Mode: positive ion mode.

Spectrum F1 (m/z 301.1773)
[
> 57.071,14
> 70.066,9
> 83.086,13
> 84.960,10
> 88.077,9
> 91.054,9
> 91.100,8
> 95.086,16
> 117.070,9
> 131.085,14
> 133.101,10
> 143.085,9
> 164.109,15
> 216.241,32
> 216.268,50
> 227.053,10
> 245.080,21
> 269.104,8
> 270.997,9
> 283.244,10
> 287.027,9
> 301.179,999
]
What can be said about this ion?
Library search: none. No confident formula. Fragments with one fitting formula: 133.101 C10H13+, 131.085 C10H11+, 117.070 C9H9+, 95.086 C7H11+, 91.054 C7H7+, 83.086 C6H11+, 57.071 C4H9+. Often a marker: 91.054 (benzyl or tropylium); isomers are possible. The spectrum may be mixed. It comes off at 7.1 min. Collision energy 40.

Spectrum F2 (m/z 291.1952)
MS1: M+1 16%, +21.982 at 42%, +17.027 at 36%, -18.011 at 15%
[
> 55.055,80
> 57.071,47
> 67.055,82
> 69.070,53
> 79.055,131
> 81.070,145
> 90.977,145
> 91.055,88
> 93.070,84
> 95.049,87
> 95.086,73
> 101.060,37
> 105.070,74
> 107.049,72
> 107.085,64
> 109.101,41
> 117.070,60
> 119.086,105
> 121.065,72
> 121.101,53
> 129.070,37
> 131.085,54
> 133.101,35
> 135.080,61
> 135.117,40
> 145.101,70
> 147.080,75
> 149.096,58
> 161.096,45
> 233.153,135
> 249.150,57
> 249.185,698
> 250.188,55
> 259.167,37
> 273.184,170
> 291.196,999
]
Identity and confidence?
Best ion formula, uncertain: C18H27O3+. A better scan would help confirm this. Confidence 0.84. It comes off at 7.2 min. Collision energy 40.
Peak formulas, by exact mass: 291.196 precursor; 249.185 C16H25O2+ (loss of C2H2O); 161.096 C11H13O+; 149.096 C10H13O+; 147.080 C10H11O+; 145.101 C11H13+; 135.117 C10H15+; 135.080 C9H11O+; 133.101 C10H13+; 131.085 C10H11+; 129.070 C10H9+; 121.101 C9H13+; 121.065 C8H9O+; 119.086 C9H11+; 117.070 C9H9+; 109.101 C8H13+; 107.085 C8H11+; 107.049 C7H7O+; 105.070 C8H9+; 101.060 C5H9O2+; 95.086 C7H11+; 95.049 C6H7O+; 93.070 C7H9+; 91.055 C7H7+; 81.070 C6H9+; 79.055 C6H7+; 69.070 C5H9+; 67.055 C5H7+; 57.071 C4H9+; 55.055 C4H7+

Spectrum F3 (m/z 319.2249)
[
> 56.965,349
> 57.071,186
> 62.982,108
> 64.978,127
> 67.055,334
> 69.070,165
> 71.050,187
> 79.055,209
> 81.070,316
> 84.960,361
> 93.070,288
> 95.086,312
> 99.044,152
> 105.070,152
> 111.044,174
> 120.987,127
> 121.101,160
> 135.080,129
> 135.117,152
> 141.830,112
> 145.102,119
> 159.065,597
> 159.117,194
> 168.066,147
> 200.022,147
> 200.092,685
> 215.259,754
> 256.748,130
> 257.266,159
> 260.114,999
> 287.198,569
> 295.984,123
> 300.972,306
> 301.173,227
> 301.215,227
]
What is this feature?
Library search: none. No confident formula. Precursor loses CH4O to 287.198. Fragments with one fitting formula: 135.117 C10H15+, 121.101 C9H13+, 105.070 C8H9+, 99.044 C5H7O2+, 95.086 C7H11+, 93.070 C7H9+, 81.070 C6H9+, 79.055 C6H7+, 71.050 C4H7O+, 69.070 C5H9+, 67.055 C5H7+. The spectrum may be mixed. It comes off at 7.2 min. Collision energy 40.

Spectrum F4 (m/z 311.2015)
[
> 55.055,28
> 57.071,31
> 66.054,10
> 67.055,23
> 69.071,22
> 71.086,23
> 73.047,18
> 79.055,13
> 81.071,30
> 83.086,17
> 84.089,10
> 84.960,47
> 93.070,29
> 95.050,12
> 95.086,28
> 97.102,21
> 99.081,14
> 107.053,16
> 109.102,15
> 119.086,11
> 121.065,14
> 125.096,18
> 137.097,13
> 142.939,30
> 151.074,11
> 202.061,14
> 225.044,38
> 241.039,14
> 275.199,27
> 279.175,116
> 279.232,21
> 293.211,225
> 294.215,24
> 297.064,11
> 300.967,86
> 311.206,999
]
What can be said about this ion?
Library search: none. No confident formula. Precursor loses CH4O to 279.175. Fragments with one fitting formula: 137.097 C9H13O+, 121.065 C8H9O+, 109.102 C8H13+, 99.081 C6H11O+, 97.102 C7H13+, 95.086 C7H11+, 95.050 C6H7O+, 93.070 C7H9+, 83.086 C6H11+, 81.071 C6H9+, 79.055 C6H7+, 71.086 C5H11+, 69.071 C5H9+, 57.071 C4H9+, 55.055 C4H7+. The spectrum may be mixed. It comes off at 7.1 min. Collision energy 40.

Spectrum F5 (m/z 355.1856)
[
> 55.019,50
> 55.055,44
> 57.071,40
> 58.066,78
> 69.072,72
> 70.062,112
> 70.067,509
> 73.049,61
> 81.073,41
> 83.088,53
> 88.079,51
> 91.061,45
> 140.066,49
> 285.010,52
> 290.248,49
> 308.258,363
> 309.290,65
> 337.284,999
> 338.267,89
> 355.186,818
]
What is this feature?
Likely metal adduct ion. A better scan would help confirm this. Confidence 0.83. The spectrum may be mixed. It comes off at 7.1 min. Collision energy 40.

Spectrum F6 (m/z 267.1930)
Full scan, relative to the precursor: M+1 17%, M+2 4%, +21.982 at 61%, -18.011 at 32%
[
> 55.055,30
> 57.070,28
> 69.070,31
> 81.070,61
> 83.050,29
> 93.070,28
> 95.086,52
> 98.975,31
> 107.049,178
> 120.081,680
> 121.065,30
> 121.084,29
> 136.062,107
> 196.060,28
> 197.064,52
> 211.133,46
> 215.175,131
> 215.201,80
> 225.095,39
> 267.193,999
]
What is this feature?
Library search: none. No confident formula. It comes off at 7.1 min. Collision energy 40.

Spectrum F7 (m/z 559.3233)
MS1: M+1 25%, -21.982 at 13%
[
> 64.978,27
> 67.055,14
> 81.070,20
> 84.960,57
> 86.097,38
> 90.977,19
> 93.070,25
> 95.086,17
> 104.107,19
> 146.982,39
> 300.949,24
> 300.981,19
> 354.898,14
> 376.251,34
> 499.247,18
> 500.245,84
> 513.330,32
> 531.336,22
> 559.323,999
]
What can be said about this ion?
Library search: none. No confident formula. Fragments with one fitting formula: 104.107 C5H14NO+, 95.086 C7H11+, 93.070 C7H9+, 86.097 C5H12N+, 81.070 C6H9+. Often a marker: 104.107 (choline), 86.097 (leucine or isoleucine immonium); isomers are possible. It comes off at 7.1 min. Collision energy 40.

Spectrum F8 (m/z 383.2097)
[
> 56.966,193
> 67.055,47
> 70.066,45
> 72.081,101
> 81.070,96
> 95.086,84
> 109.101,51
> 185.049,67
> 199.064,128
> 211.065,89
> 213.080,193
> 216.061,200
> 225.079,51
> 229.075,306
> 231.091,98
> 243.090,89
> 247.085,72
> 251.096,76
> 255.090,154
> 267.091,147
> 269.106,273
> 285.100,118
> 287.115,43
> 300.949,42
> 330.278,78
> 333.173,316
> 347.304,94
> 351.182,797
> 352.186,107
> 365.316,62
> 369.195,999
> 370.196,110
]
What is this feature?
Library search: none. No confident formula. Fragments with one fitting formula: 109.101 C8H13+, 95.086 C7H11+, 81.070 C6H9+, 72.081 C4H10N+. The spectrum may be mixed. It comes off at 7.1 min. Collision energy 40.

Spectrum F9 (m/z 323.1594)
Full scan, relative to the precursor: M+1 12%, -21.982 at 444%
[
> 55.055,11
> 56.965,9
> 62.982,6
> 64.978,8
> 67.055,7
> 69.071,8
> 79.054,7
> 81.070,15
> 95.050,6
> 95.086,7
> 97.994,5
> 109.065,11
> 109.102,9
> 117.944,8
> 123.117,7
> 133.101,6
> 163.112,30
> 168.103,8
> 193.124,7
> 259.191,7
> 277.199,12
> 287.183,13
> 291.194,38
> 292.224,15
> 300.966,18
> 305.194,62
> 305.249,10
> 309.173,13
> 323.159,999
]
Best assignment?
Best ion formula, uncertain: C16H23N2O5+. This spectrum alone may not be enough to confirm it. It comes off at 7.2 min. Collision energy 40.

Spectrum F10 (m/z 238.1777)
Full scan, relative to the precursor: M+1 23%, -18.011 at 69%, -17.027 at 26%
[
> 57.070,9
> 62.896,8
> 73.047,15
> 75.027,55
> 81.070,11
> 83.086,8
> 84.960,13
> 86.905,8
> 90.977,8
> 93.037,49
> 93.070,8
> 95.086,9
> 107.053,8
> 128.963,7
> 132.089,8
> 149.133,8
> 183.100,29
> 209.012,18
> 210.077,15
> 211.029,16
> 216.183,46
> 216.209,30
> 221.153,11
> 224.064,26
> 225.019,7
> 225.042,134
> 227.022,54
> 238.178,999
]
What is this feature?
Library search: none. No confident formula. Fragments with one fitting formula: 83.086 C6H11+, 57.070 C4H9+. It comes off at 7.1 min. Collision energy 40.

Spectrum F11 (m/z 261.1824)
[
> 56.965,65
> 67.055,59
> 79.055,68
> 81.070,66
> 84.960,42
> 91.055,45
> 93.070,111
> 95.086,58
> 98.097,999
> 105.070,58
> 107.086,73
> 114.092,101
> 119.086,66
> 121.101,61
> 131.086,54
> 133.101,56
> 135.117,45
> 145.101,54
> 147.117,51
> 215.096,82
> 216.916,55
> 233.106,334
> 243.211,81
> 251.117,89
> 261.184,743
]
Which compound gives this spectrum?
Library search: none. No confident formula. Fragments with one fitting formula: 121.101 C9H13+, 114.092 C6H12NO+, 107.086 C8H11+, 98.097 C6H12N+, 95.086 C7H11+, 93.070 C7H9+, 81.070 C6H9+, 79.055 C6H7+, 67.055 C5H7+. The spectrum may be mixed. It comes off at 7.2 min. Collision energy 40.

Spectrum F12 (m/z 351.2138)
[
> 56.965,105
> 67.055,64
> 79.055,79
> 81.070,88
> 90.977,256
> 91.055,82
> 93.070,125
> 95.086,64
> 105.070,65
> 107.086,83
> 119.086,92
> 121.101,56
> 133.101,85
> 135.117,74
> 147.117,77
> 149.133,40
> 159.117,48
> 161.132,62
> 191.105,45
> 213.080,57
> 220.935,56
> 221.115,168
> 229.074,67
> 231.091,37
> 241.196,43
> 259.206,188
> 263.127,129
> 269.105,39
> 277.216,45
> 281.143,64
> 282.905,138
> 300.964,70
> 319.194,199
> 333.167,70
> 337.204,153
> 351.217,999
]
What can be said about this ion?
Best ion formula, uncertain: C18H32NaO5+. Confidence 0.59. The spectrum may be mixed. It comes off at 7.2 min. Collision energy 40.
Peak formulas, by exact mass: 351.217 precursor; 277.216 C18H29O2+ (loss of H3NaO3); 263.127 C13H20NaO4+ (loss of C5H12O); 259.206 C18H27O+ (loss of H5NaO4); 221.115 C11H18NaO3+; 191.105 C10H16NaO2+; 161.132 C12H17+; 159.117 C12H15+; 149.133 C11H17+; 147.117 C11H15+; 135.117 C10H15+; 133.101 C10H13+; 121.101 C9H13+; 119.086 C9H11+; 107.086 C8H11+; 105.070 C8H9+; 95.086 C7H11+; 93.070 C7H9+; 91.055 C7H7+; 81.070 C6H9+; 79.055 C6H7+; 67.055 C5H7+

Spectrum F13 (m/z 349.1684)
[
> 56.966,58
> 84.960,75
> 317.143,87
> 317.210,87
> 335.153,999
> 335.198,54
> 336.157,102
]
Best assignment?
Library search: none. Tentative formulas, best first: C18H26N2O3P+ (50% of fragment height). The spectrum may be mixed. It comes off at 7.2 min. Collision energy 40.

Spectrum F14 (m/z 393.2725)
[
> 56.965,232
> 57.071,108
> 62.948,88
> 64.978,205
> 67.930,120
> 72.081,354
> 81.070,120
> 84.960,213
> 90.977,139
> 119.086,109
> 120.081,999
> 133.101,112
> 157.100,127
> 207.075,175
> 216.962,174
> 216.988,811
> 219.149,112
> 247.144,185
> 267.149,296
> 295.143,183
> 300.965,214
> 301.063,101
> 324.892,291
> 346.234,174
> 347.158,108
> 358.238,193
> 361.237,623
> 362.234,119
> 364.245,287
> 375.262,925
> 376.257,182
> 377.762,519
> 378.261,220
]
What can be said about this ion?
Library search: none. No confident formula. Precursor loses H2O to 375.262. Fragments with one fitting formula: 133.101 C10H13+, 120.081 C8H10N+, 119.086 C9H11+, 81.070 C6H9+, 72.081 C4H10N+, 57.071 C4H9+. Often a marker: 120.081 (phenylalanine immonium); isomers are possible. The spectrum may be mixed. It comes off at 7.2 min. Collision energy 40.

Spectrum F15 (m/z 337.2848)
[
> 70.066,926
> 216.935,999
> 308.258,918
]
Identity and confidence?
Best ion formula, uncertain: C20H37N2O2+. This ion alone may not settle the call. Confidence 0.71. The spectrum may be mixed. It comes off at 7.2 min. Collision energy 40.
Peak formulas, by exact mass: 308.258 C19H34NO2+ (loss of CH3N); 70.066 C4H8N+

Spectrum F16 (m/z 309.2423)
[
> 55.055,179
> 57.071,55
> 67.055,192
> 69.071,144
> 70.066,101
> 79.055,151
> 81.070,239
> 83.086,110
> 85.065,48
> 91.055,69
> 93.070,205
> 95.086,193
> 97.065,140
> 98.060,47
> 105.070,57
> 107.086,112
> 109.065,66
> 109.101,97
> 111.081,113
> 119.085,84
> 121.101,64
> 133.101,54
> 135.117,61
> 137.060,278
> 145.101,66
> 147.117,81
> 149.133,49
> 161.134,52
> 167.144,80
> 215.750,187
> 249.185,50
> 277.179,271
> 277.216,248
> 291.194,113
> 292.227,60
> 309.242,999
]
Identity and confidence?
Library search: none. No confident formula. Precursor loses CH4O to 277.216. Fragments with one fitting formula: 167.144 C11H19O+, 149.133 C11H17+, 147.117 C11H15+, 135.117 C10H15+, 133.101 C10H13+, 121.101 C9H13+, 119.085 C9H11+, 111.081 C7H11O+, 109.101 C8H13+, 107.086 C8H11+, 105.070 C8H9+, 98.060 C5H8NO+, 97.065 C6H9O+, 95.086 C7H11+, 93.070 C7H9+, 91.055 C7H7+, 85.065 C5H9O+, 83.086 C6H11+, 81.070 C6H9+, 79.055 C6H7+, 70.066 C4H8N+, 69.071 C5H9+, 67.055 C5H7+, 57.071 C4H9+, 55.055 C4H7+. Often a marker: 91.055 (benzyl or tropylium), 70.066 (proline immonium); isomers are possible. The spectrum may be mixed. It comes off at 7.2 min. Collision energy 40.

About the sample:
Sample origin: Triticum aestivum
Acquired on: Thermo Q Exactive HF-X Orbitrap
Sample metadata: material: grain; extract: 80% methanol; method: positive polarity, C18; strain: Zhoumai 22; cultivar: ZM22; sample source: wheat grains
Title: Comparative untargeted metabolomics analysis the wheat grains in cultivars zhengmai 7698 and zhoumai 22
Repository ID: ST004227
